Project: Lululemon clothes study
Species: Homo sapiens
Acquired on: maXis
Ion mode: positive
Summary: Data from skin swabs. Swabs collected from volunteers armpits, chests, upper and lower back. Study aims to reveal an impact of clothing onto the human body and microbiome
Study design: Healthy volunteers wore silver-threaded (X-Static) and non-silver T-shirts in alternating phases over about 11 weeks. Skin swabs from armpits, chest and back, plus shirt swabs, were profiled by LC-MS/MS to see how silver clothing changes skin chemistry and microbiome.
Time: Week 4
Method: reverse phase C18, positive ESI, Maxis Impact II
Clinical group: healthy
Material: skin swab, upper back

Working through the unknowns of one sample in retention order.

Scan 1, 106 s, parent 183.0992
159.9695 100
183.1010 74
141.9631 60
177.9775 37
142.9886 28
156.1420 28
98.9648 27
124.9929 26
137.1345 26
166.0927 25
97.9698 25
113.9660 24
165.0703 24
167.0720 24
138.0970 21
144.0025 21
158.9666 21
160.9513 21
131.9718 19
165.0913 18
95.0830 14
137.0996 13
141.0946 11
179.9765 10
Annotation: Tentative composition C10H15O3+. This scan alone may not settle the call. Some main peaks are unassigned, so the spectrum may be mixed.

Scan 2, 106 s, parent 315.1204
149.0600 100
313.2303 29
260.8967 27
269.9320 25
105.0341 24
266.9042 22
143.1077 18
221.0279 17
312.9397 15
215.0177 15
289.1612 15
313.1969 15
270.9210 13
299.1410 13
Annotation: Likely Diethylene glycol dibenzoate, O=C(OCCOCCOC(=O)c1ccccc1)c1ccccc1 (C18H18O5, [M+H]+). Some main peaks are unassigned, so the spectrum may be mixed.

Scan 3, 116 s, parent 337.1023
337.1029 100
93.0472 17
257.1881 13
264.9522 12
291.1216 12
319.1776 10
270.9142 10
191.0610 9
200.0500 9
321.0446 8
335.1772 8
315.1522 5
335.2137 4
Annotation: Tentative composition C18H18NaO5+. Another ion of the same compound would help confirm this.

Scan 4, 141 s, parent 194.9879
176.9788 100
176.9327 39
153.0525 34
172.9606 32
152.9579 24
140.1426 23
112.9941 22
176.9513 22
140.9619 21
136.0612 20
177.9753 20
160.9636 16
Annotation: Precursor loses H2O to 176.9788.

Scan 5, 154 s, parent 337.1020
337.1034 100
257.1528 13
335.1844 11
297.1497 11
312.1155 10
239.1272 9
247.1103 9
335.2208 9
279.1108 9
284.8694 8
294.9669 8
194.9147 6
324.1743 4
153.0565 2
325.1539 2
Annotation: Tentative composition C18H18NaO5+. Another ion of the same compound would help confirm this.

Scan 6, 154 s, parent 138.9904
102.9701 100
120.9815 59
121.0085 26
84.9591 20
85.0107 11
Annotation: Probably not a sample metabolite as such: calcium adduct ion, CaCH7O5+. Estimated probability 0.79.

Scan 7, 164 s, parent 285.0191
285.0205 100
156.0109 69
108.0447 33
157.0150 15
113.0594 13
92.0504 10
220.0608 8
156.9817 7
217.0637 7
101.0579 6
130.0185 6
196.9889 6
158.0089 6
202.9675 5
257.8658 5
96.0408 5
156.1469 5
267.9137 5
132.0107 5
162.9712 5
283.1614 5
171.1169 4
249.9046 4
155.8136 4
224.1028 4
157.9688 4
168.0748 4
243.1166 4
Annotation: Tentatively Sulfaclozine, Nc1ccc(S(=O)(=O)Nc2cncc(Cl)n2)cc1 (C10H9ClN4O2S, [M+H]+). Likely class: Benzene and substituted derivatives. Estimated probability 0.58.
Structure candidates for C10H9ClN4O2S [M+H]+, most likely first: Sulfaclozine, Nc1ccc(S(=O)(=O)Nc2cncc(Cl)n2)cc1 0.58; Sulfachloropyridazine, Nc1ccc(S(=O)(=O)Nc2ccc(Cl)nn2)cc1 0.29; sulfachlorpyrazine, Nc1ccc(S(=O)(=O)Nc2cnc(Cl)cn2)cc1 0.04; something else 0.09
Annotated peaks: 92.0504 = C6H6N+ loss of C4H4ClN3O2S; 108.0447 = C6H6NO+ loss of C4H4ClN3OS; 113.0594 = C6H9O2+ loss of C4HClN4S; 132.0107 = C4H6NO2S+ loss of C6H4ClN3; 156.0109 = C6H6NO2S+ loss of C4H4ClN3; 162.9712 = C4H4ClN2OS+ loss of C6H6N2O; 202.9675 = C6H4ClN2O2S+ loss of C4H6N2; 285.0205 = C10H10ClN4O2S+ precursor

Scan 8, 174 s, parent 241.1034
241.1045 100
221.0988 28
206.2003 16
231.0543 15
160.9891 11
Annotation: Tentative composition C10H18NaO5+. Another ion of the same compound would help confirm this.

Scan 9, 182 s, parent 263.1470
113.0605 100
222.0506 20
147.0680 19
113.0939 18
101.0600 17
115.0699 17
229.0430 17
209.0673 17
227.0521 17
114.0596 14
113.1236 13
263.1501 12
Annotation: Composition C12H23O6+; not identified further. This scan alone may not settle the call.

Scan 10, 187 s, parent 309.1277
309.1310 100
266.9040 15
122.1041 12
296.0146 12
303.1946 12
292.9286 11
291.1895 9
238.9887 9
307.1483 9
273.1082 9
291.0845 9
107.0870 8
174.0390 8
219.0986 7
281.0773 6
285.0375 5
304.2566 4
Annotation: Precursor loses 2 H2O to 273.1082.

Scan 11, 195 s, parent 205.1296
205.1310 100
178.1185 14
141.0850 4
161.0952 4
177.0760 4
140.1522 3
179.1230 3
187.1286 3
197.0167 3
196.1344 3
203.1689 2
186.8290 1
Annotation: Tentative composition C10H18N2NaO+. This scan alone may not settle the call.

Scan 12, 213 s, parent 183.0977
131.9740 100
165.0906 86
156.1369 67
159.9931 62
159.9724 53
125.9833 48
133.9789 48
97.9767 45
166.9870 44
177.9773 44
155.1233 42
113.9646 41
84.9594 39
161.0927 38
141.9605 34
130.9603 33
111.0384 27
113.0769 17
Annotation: Likely inorganic or metal-containing ion. This scan alone may not settle the call. Estimated probability 0.75.

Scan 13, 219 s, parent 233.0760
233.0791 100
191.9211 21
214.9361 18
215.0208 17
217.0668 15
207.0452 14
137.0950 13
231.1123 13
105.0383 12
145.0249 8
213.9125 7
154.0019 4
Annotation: Tentative composition C11H14NaO4+. Another ion of the same compound would help confirm this.

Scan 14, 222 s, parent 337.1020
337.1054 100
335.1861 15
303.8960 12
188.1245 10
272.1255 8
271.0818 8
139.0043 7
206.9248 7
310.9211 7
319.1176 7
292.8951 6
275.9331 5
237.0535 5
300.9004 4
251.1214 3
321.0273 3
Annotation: Tentative composition C18H18NaO5+. Another ion of the same compound would help confirm this.

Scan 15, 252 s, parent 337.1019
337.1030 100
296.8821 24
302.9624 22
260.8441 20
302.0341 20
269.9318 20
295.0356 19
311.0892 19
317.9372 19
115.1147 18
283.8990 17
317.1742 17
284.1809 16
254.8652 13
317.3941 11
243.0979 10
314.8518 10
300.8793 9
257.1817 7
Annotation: Tentative composition C18H18NaO5+. Another ion of the same compound would help confirm this. Some main peaks are unassigned, so the spectrum may be mixed.

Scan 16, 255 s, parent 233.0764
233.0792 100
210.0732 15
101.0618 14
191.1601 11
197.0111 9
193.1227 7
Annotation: Tentative composition C11H14NaO4+. This scan alone may not settle the call.

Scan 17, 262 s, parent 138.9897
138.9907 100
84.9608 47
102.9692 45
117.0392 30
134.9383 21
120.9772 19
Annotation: Likely inorganic or metal-containing ion. Estimated probability 0.80.

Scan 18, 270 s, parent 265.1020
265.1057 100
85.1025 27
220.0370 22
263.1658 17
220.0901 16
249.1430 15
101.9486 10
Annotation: Tentative composition C12H18NaO5+. Another ion of the same compound would help confirm this.

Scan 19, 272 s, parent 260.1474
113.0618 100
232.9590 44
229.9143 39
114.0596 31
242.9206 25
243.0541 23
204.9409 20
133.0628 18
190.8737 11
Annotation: Tentative composition C12H22NO5+. This scan alone may not settle the call. Some main peaks are unassigned, so the spectrum may be mixed.
